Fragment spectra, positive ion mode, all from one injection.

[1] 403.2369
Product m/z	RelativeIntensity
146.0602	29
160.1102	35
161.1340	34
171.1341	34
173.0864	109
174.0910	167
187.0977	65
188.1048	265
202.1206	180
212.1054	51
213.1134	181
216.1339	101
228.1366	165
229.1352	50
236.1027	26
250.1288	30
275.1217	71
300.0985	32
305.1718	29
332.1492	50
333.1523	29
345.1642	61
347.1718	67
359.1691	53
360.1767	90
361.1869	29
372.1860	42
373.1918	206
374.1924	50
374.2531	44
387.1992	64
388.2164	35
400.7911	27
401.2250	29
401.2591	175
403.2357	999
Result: Best ion formula, uncertain: C26H31N2O2+. This scan alone may not settle the call. Eluted at 9.2 min.
Peaks:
  403.2357: C26H31N2O2+ (precursor)
  373.1918: C24H25N2O2+
  361.1869: C23H25N2O2+
  347.1718: C22H23N2O2+
  228.1366: C15H18NO+
  212.1054: C14H14NO+
  202.1206: C13H16NO+
  188.1048: C12H14NO+
  174.0910: C11H12NO+
  160.1102: C11H14N+
  146.0602: C9H8NO+

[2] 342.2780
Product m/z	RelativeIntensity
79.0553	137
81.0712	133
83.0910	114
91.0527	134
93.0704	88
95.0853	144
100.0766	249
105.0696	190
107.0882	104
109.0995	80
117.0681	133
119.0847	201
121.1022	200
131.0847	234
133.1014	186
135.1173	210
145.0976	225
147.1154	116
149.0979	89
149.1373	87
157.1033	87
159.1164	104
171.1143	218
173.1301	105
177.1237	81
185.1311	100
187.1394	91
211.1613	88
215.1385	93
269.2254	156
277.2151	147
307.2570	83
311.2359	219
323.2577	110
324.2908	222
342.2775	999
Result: Best ion formula, uncertain: C23H36NO+. Eluted at 9.3 min.
Peaks:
  342.2775: C23H36NO+ (precursor)
  311.2359: C22H31O+
  269.2254: C20H29+
  185.1311: C14H17+
  173.1301: C13H17+
  171.1143: C13H15+
  159.1164: C12H15+
  147.1154: C11H15+
  135.1173: C10H15+
  133.1014: C10H13+
  131.0847: C10H11+
  119.0847: C9H11+
  117.0681: C9H9+
  109.0995: C8H13+
  105.0696: C8H9+
  100.0766: C5H10NO+
  95.0853: C7H11+
  93.0704: C7H9+
  91.0527: C7H7+
  79.0553: C6H7+
Possible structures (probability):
  CC1(N=C2CCC3C4CC=C5CC(O)CCC5(C)C4CCC23C)CC1 as [M+H]+: 0.09
  CC(=O)C1C(N(C)C)CC2C3CC=C4CC(O)CCC4(C)C3CCC21C as [M+H-H2O]+: 0.07
  none of these: 0.84

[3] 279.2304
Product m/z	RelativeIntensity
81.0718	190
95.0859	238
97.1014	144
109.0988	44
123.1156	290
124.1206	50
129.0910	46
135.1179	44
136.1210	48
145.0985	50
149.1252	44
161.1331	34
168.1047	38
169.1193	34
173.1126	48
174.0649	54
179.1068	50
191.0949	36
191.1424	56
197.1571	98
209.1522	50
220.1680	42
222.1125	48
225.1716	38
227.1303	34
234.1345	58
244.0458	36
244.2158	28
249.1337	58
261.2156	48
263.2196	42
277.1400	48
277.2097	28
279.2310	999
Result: Ion formula C18H31O2+; adduct and structure open. Eluted at 9.3 min.

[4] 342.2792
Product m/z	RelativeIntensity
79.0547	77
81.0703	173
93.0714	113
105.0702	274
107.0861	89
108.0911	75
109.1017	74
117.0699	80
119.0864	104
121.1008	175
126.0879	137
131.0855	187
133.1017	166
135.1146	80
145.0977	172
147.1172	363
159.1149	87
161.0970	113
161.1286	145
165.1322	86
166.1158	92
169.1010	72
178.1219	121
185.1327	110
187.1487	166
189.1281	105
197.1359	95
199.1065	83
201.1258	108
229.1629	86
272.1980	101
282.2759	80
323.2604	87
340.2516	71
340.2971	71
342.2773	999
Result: Best ion formula, uncertain: C23H36NO+. This scan alone may not settle the call. Eluted at 9.3 min.
Peaks:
  342.2773: C23H36NO+ (precursor)
  272.1980: C18H26NO+
  201.1258: C14H17O+
  189.1281: C13H17O+
  187.1487: C14H19+
  185.1327: C14H17+
  178.1219: C11H16NO+
  169.1010: C13H13+
  159.1149: C12H15+
  147.1172: C11H15+
  135.1146: C10H15+
  133.1017: C10H13+
  131.0855: C10H11+
  121.1008: C9H13+
  119.0864: C9H11+
  117.0699: C9H9+
  109.1017: C8H13+
  107.0861: C8H11+
  105.0702: C8H9+
  81.0703: C6H9+
  79.0547: C6H7+
Possible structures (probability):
  CC1(N=C2CCC3C4CC=C5CC(O)CCC5(C)C4CCC23C)CC1 as [M+H]+: 0.06
  CC(=O)C1C(N(C)C)CC2C3CC=C4CC(O)CCC4(C)C3CCC21C as [M+H-H2O]+: 0.05
  none of these: 0.89

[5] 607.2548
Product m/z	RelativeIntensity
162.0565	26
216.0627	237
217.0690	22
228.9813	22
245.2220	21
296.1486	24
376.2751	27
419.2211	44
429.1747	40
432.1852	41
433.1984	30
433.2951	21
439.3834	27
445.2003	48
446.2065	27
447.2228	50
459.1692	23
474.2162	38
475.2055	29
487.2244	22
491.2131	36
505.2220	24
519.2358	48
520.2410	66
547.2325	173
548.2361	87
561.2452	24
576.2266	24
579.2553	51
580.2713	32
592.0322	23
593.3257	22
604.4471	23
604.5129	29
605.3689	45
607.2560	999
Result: Neutral losses: CO to 579.2553, CH2O2 to 561.2452, C2H4O2 to 547.2325, C6H10O5 to 445.2003. No formula scored well. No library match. Eluted at 9.3 min.

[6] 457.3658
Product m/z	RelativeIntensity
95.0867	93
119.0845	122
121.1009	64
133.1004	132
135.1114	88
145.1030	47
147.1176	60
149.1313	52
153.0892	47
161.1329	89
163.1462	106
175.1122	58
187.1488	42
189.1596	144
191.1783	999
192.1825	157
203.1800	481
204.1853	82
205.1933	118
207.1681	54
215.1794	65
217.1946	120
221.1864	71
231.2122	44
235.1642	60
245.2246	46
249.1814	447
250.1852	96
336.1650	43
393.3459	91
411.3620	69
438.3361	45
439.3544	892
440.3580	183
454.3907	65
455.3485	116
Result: [M+H]+ of C30H48O3; a weak lead is Oleanolic acid, CC1(C)CCC2(C(=O)O)CCC3(C)C(=CCC4C5(C)CCC(O)C(C)(C)C5CCC43C)C2C1 or something close to it. Eluted at 9.3 min.
Peaks:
  439.3544: C30H47O2+
  411.3620: C29H47O+
  393.3459: C29H45+
  249.1814: C16H25O2+
  245.2246: C18H29+
  217.1946: C16H25+
  215.1794: C16H23+
  205.1933: C15H25+
  203.1800: C15H23+
  191.1783: C14H23+
  187.1488: C14H19+
  175.1122: C12H15O+
  163.1462: C12H19+
  161.1329: C12H17+
  153.0892: C9H13O2+
  149.1313: C11H17+
  147.1176: C11H15+
  133.1004: C10H13+
  121.1009: C9H13+
  119.0845: C9H11+
Possible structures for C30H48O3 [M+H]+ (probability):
  Oleanolic acid, CC1(C)CCC2(C(=O)O)CCC3(C)C(=CCC4C5(C)CCC(O)C(C)(C)C5CCC43C)C2C1: 0.20
  Ursolic acid, CC1CCC2(C(=O)O)CCC3(C)C(=CCC4C5(C)CCC(O)C(C)(C)C5CCC43C)C2C1C: 0.12
  Katonic acid, CC1(C(=O)O)CCC2(C)CCC3(C)C(=CCC4C5(C)CCC(O)C(C)(C)C5CCC43C)C2C1: 0.07
  Ursolic acid (Malol), CC1CC(C(=O)O)C2CCC3(C)C(=CCC4C5(C)CCC(O)C(C)(C)C5CCC43C)C2C1C: 0.05
  Oleanolic Acid (Caryophyllin), CC1(C)CC(C(=O)O)C2CCC3(C)C(=CCC4C5(C)CCC(O)C(C)(C)C5CCC43C)C2C1: 0.05
  none of these: 0.51

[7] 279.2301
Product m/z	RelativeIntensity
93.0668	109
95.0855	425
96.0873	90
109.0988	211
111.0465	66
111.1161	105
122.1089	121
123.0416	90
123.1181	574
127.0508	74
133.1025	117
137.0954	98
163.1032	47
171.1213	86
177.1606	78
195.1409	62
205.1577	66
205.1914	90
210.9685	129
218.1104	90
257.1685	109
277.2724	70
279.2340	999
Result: By mass alone: 111.1161 C8H15+, 95.0855 C7H11+. No formula scored well. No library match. Eluted at 9.3 min.

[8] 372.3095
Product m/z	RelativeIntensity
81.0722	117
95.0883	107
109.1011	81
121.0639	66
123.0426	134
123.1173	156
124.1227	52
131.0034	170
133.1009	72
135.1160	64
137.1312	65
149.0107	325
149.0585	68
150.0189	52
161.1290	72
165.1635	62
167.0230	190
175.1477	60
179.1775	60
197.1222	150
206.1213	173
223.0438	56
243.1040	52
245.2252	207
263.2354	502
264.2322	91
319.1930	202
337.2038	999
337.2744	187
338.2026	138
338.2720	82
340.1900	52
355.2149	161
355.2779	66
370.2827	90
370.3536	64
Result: Ion formula C21H42NO4+; adduct and structure open. Some main peaks are unassigned, so the spectrum may be mixed. Eluted at 9.2 min.

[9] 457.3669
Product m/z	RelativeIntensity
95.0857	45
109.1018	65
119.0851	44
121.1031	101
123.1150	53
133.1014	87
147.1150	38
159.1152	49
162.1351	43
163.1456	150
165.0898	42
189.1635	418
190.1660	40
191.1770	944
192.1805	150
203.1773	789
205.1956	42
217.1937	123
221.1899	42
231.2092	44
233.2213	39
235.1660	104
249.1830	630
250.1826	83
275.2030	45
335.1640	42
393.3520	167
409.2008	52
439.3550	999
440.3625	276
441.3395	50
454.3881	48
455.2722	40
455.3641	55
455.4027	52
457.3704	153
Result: [M+H]+ of C30H48O3; a weak lead is Oleanolic acid, CC1(C)CCC2(C(=O)O)CCC3(C)C(=CCC4C5(C)CCC(O)C(C)(C)C5CCC43C)C2C1 or something close to it. Eluted at 9.3 min.
Peaks:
  457.3704: C30H49O3+ (precursor)
  439.3550: C30H47O2+
  393.3520: C29H45+
  249.1830: C16H25O2+
  235.1660: C15H23O2+
  231.2092: C17H27+
  221.1899: C15H25O+
  217.1937: C16H25+
  205.1956: C15H25+
  203.1773: C15H23+
  191.1770: C14H23+
  189.1635: C14H21+
  165.0898: C10H13O2+
  159.1152: C12H15+
  133.1014: C10H13+
  123.1150: C9H15+
  119.0851: C9H11+
  109.1018: C8H13+
  95.0857: C7H11+
Possible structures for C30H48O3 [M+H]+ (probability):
  Oleanolic acid, CC1(C)CCC2(C(=O)O)CCC3(C)C(=CCC4C5(C)CCC(O)C(C)(C)C5CCC43C)C2C1: 0.20
  Ursolic acid, CC1CCC2(C(=O)O)CCC3(C)C(=CCC4C5(C)CCC(O)C(C)(C)C5CCC43C)C2C1C: 0.12
  Katonic acid, CC1(C(=O)O)CCC2(C)CCC3(C)C(=CCC4C5(C)CCC(O)C(C)(C)C5CCC43C)C2C1: 0.07
  Ursolic acid (Malol), CC1CC(C(=O)O)C2CCC3(C)C(=CCC4C5(C)CCC(O)C(C)(C)C5CCC43C)C2C1C: 0.05
  Oleanolic Acid (Caryophyllin), CC1(C)CC(C(=O)O)C2CCC3(C)C(=CCC4C5(C)CCC(O)C(C)(C)C5CCC43C)C2C1: 0.05
  none of these: 0.51

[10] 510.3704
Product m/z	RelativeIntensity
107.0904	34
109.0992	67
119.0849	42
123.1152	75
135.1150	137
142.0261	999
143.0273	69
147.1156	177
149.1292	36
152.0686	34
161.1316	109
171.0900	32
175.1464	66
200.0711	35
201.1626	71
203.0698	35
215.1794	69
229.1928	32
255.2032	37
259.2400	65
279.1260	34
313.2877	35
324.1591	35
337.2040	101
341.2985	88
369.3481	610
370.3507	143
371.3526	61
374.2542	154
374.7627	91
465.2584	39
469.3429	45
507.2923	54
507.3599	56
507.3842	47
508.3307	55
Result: Likely CC(C)CCCC(C)C1CCC2C3CC=C4CC(OP(=O)(O)OCCN)CCC4(C)C3CCC12C or a close isomer (C29H52NO4P, [M+H]+). Eluted at 9.3 min.
Peaks:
  469.3429: C27H50O4P+
  369.3481: C27H45+
  259.2400: C19H31+
  215.1794: C16H23+
  201.1626: C15H21+
  175.1464: C13H19+
  161.1316: C12H17+
  147.1156: C11H15+
  142.0261: C2H9NO4P+
  135.1150: C10H15+
  123.1152: C9H15+
  119.0849: C9H11+
  109.0992: C8H13+
Possible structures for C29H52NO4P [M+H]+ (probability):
  CC(C)CCCC(C)C1CCC2C3CC=C4CC(OP(=O)(O)OCCN)CCC4(C)C3CCC12C: 0.34
  none of these: 0.66

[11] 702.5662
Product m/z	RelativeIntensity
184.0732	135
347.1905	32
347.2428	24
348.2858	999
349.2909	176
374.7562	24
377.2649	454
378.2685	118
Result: Best ion formula, uncertain: C43H76NO6+. This scan alone may not settle the call. Eluted at 9.3 min.
Peaks:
  377.2649: C23H37O4+
  348.2858: C22H38NO2+
  184.0732: C12H10NO+

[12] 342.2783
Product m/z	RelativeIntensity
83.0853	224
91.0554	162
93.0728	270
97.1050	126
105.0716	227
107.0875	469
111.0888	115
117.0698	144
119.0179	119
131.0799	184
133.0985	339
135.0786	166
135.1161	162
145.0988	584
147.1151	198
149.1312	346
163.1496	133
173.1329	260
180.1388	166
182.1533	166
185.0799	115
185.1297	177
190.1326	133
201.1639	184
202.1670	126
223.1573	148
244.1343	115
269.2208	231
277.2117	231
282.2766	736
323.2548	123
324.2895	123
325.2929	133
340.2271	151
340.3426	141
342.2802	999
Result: Best ion formula, uncertain: C23H36NO+. This scan alone may not settle the call. Eluted at 9.3 min.

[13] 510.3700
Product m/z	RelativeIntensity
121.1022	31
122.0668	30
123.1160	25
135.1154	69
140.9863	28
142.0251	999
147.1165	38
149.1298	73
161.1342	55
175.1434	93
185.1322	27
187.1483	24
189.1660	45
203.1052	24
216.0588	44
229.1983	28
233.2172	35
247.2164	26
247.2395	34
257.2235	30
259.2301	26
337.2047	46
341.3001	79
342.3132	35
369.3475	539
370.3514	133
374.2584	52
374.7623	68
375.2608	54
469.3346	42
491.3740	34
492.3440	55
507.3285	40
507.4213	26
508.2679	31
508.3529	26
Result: Likely CC(C)CCCC(C)C1CCC2C3CC=C4CC(OP(=O)(O)OCCN)CCC4(C)C3CCC12C or a close isomer (C29H52NO4P, [M+H]+). Eluted at 9.3 min.
Peaks:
  375.2608: C20H40O4P+
  369.3475: C27H45+
  142.0251: C2H9NO4P+
  135.1154: C10H15+
Possible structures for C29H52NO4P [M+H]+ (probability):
  CC(C)CCCC(C)C1CCC2C3CC=C4CC(OP(=O)(O)OCCN)CCC4(C)C3CCC12C: 0.34
  none of these: 0.66

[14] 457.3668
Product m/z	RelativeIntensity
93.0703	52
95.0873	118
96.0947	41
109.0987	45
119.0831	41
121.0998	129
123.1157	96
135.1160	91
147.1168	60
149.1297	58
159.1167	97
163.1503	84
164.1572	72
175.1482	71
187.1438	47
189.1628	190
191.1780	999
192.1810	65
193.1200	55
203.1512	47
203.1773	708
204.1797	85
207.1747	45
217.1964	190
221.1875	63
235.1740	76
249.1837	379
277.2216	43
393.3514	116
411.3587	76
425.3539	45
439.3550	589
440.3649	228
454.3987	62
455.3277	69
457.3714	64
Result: [M+H]+ of C30H48O3; a weak lead is Oleanolic acid, CC1(C)CCC2(C(=O)O)CCC3(C)C(=CCC4C5(C)CCC(O)C(C)(C)C5CCC43C)C2C1 or something close to it. Class: Prenol lipids. Eluted at 9.3 min.
Peaks:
  439.3550: C30H47O2+
  411.3587: C29H47O+
  393.3514: C29H45+
  249.1837: C16H25O2+
  221.1875: C15H25O+
  207.1747: C14H23O+
  203.1773: C15H23+
  193.1200: C12H17O2+
  191.1780: C14H23+
  189.1628: C14H21+
  175.1482: C13H19+
  159.1167: C12H15+
  147.1168: C11H15+
  135.1160: C10H15+
  123.1157: C9H15+
  121.0998: C9H13+
  93.0703: C7H9+
Possible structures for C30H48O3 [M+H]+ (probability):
  Oleanolic acid, CC1(C)CCC2(C(=O)O)CCC3(C)C(=CCC4C5(C)CCC(O)C(C)(C)C5CCC43C)C2C1: 0.20
  Ursolic acid, CC1CCC2(C(=O)O)CCC3(C)C(=CCC4C5(C)CCC(O)C(C)(C)C5CCC43C)C2C1C: 0.12
  Katonic acid, CC1(C(=O)O)CCC2(C)CCC3(C)C(=CCC4C5(C)CCC(O)C(C)(C)C5CCC43C)C2C1: 0.07
  Ursolic acid (Malol), CC1CC(C(=O)O)C2CCC3(C)C(=CCC4C5(C)CCC(O)C(C)(C)C5CCC43C)C2C1C: 0.05
  Oleanolic Acid (Caryophyllin), CC1(C)CC(C(=O)O)C2CCC3(C)C(=CCC4C5(C)CCC(O)C(C)(C)C5CCC43C)C2C1: 0.05
  none of these: 0.51

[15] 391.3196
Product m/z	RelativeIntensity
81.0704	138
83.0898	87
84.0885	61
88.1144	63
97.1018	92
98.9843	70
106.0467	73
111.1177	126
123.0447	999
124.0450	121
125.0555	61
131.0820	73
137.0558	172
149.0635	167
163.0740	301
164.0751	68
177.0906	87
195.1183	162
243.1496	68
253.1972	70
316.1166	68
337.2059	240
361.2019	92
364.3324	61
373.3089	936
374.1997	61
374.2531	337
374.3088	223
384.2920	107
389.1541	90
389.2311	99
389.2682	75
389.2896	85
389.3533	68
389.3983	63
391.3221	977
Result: Best ion formula, uncertain: C25H43O3+. Eluted at 9.2 min.
Peaks:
  391.3221: C25H43O3+ (precursor)
  373.3089: C25H41O2+
  177.0906: C11H13O2+
  163.0740: C10H11O2+
  123.0447: C7H7O2+
  111.1177: C8H15+
  97.1018: C7H13+
  81.0704: C6H9+

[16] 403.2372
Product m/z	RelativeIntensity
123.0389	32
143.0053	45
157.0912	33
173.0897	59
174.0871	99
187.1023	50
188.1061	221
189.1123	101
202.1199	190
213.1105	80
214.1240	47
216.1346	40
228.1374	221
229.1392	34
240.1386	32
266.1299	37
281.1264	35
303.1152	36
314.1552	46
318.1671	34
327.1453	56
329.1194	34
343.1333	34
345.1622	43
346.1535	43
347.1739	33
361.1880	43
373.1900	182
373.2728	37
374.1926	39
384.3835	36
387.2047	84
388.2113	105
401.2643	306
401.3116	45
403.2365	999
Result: Possibly a dimer of the ion at 202.1199. Neutral losses: C3H6 to 361.1880, C4H8 to 347.1739. No formula scored well. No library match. Eluted at 9.3 min.

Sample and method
Species: Mus musculus
Acquired on: maXis
Sample metadata: strain: C57Bl/6; material: feces; extract: ethanol-water (9:1); time: 2 months; method: reverse phase C18, ESI positive, maXis Impact HD; treatment: normal chow diet; antibiotics: none
Data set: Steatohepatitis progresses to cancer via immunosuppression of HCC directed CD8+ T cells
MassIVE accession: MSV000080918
